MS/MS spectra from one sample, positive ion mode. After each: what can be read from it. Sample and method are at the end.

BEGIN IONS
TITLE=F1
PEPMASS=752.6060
236.131 6
474.375 28
475.380 7
490.368 8
496.359 14
599.503 23
667.490 11
668.503 5
669.509 8
734.595 100 C44H80NO7+ loss of H2O
735.599 48
736.602 13
750.589 12
752.607 27 precursor
END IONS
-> Tentative composition C44H82NO8+. This spectrum alone may not be enough to confirm it. Confidence 0.65. It comes off at 547 s.

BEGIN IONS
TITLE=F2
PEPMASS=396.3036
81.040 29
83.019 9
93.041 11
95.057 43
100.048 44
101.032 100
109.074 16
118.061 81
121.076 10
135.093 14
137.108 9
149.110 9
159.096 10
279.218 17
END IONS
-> Small ions: 137.108 C8H13N2+, 121.076 C7H9N2+. It comes off at 268 s.

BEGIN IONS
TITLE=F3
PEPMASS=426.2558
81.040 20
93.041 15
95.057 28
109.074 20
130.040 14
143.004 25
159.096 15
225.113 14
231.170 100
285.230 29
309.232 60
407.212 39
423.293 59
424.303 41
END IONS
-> Unknown. It comes off at 275 s.

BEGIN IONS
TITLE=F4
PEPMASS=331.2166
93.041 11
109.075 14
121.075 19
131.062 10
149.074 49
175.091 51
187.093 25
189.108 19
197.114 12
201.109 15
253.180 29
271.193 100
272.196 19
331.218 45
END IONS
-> Small ions: 121.075 C7H9N2+, 109.075 C6H9N2+. It comes off at 332 s.

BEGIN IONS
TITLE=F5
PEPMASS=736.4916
95.058 4
123.092 3
163.987 8
263.223 8 C14H31O4+
306.267 5
337.264 5
472.360 3
573.486 4 C37H65O4+ loss of C4H6NO4P
595.469 6
599.502 100 C39H67O4+ loss of C2H4NO4P
600.506 28
733.582 4
734.596 10
736.491 4 precursor
END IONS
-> Tentative composition C41H71NO8P+. Confidence 0.52. It comes off at 554 s.

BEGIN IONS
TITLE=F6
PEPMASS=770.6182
184.053 47
236.134 13
474.375 43
475.378 10
496.362 10 C28H50NO6+
734.594 95 C44H80NO7+ loss of 2 H2O
735.599 42
736.605 12
752.606 100 C44H82NO8+ loss of H2O
753.609 58 C44H83NO8+•
754.614 13
767.549 19
768.556 17
770.614 21 precursor
END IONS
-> Tentatively the lipid HexCer 38:2;O3 (C44H83NO9, [M+H]+). Confidence 0.69. It comes off at 385 s.

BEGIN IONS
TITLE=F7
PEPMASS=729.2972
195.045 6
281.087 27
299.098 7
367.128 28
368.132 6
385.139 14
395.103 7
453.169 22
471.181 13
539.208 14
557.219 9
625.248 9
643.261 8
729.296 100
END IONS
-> Tentative formulas, best first: C28H50N4O16P+ (score 0.11, explains 100%). It comes off at 265 s.

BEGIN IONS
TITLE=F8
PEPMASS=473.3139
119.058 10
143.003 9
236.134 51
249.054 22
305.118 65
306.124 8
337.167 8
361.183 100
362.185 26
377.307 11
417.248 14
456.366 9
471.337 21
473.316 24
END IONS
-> Precursor loses C4H8 to 417.248. It comes off at 408 s.

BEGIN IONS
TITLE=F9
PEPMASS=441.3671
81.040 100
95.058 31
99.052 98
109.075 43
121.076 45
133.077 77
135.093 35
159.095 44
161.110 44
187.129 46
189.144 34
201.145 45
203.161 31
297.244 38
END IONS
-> Small ions: 121.076 C7H9N2+. It comes off at 352 s.

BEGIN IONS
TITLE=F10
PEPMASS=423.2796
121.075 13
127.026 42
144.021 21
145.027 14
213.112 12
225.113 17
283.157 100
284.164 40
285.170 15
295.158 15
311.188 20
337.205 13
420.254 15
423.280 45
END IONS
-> Small ions: 121.075 C7H9N2+. Tentative formulas, best first: C22H39N4O2S+ (score 0.12, explains 64%). It comes off at 248 s.

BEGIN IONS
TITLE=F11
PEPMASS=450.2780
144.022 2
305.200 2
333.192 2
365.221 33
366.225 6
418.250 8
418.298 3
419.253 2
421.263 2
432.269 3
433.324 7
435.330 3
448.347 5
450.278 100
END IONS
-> Precursor loses CH4O to 418.250. Tentative formulas, best first: C27H36N3O3+ (score 0.08, explains 44%). It comes off at 245 s.

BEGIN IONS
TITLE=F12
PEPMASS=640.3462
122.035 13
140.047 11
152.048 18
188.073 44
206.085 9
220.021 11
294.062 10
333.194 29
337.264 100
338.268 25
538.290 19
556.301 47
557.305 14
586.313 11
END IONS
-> Precursor loses 3 H2O to 586.313. Small ions: 122.035 C5H4N3O+. It comes off at 286 s.

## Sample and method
Organism listed for the study: Several mushrooms species
Instrument: impact HD
Material: mushroom fruiting body tissue
Extract: methanol
Setting: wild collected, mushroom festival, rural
Study: Mount Pisgah Mushrooms 2019 Samples
